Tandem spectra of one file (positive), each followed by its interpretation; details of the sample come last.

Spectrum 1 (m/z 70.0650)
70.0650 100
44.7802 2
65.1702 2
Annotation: Ion formula C4H8N+; adduct and structure open. May be an in-source fragment. Retention 13.8 min. Collision energy 50.

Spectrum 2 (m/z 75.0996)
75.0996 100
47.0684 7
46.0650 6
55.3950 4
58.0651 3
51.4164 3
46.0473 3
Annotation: Ion formula C4H12N+; adduct and structure open. What was isolated is the M+1 isotope of that ion. Retention 13.8 min. Collision energy 50.

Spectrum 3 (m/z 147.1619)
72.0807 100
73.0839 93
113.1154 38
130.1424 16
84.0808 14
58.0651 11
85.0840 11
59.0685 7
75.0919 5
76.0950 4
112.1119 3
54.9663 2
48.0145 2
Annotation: By mass alone: 75.0919 C3H11N2+, 72.0807 C4H10N+, 58.0651 C3H8N+. Formula: undetermined. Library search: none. The spectrum may be mixed. Retention 13.8 min. Collision energy 50.

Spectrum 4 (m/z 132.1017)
70.0651 100 C4H8N+
86.0962 88 C5H12N+
116.0705 29 C5H10NO2+
44.0493 9 C2H6N+
69.0701 5 C5H9+
46.0022 5
Annotation: Tentatively Leucine, CC(C)CC(N)C(=O)O or a related isomer (C6H13NO2, [M+H]+). Class: Carboxylic acids and derivatives. Estimated probability 0.63. Retention 13.8 min. Collision energy 50.
Possible structures for C6H13NO2 [M+H]+ (probability): Leucine, CC(C)CC(N)C(=O)O (63%); Isoleucine, CCC(C)C(N)C(=O)O (3%); other (34%)

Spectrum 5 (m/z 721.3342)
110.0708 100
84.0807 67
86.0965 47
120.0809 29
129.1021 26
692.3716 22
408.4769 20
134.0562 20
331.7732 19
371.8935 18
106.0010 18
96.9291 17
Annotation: By mass alone: 129.1021 C6H13N2O+, 120.0809 C8H10N+, 110.0708 C5H8N3+, 86.0965 C5H12N+, 84.0807 C5H10N+. Formula: undetermined. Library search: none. The spectrum may be mixed. Retention 13.8 min. Collision energy 50.

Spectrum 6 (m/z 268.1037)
136.0615 100 C5H6N5+
74.2137 10
62.1738 9
68.8467 9
67.6450 9
88.0714 8
Annotation: Ion formula C10H14N5O4+; adduct and structure open. A better scan would help confirm this. Estimated probability 0.94. Retention 13.8 min. Collision energy 50.
Possible structures for C10H13N5O4 [M+H]+ (probability): 2-(hydroxymethyl)-5-(2-imino-1H-purin-9-yl)oxolane-3,4-diol, N=c1nc2c(c[nH]1)ncn2C1OC(CO)C(O)C1O (22%); Adenosine, Nc1ncnc2c1ncn2C1OC(CO)C(O)C1O (6%); Nc1nncc2c1ncn2C1OC(CO)C(O)C1O (4%); other (68%)

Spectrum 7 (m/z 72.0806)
72.0807 100 C4H10N+ precursor
55.0542 13 C4H7+
44.0494 5 C2H6N+
42.0494 3
47.6737 3
43.4797 3
65.4877 3
Annotation: C4H10N+; most likely C4H9N as [M+H]+. No structure assigned. Estimated probability 0.87. Retention 13.8 min. Collision energy 50.
Possible structures (probability): Pyrrolidine, C1CCNC1 as [M+H]+ (22%); 1-aminobutan-2-ol, CCC(O)CN as [M+H-H2O]+ (3%); other (75%)

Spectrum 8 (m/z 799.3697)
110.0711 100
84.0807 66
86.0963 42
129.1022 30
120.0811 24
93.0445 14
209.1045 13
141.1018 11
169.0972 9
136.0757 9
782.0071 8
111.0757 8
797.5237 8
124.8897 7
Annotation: By mass alone: 169.0972 C8H13N2O2+, 141.1018 C7H13N2O+, 136.0757 C8H10NO+, 129.1022 C6H13N2O+, 120.0811 C8H10N+, 110.0711 C5H8N3+, 93.0445 C5H5N2+, 86.0963 C5H12N+, 84.0807 C5H10N+. Formula: undetermined. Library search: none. The spectrum may be mixed. Retention 13.8 min. Collision energy 50.

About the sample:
Source: Homo sapiens (uninfected)
Instrument: Thermo Orbitrap Exploris 240
Dose: 41 µM
Material: red blood cells
Time: 8 h
Health: uninfected
Run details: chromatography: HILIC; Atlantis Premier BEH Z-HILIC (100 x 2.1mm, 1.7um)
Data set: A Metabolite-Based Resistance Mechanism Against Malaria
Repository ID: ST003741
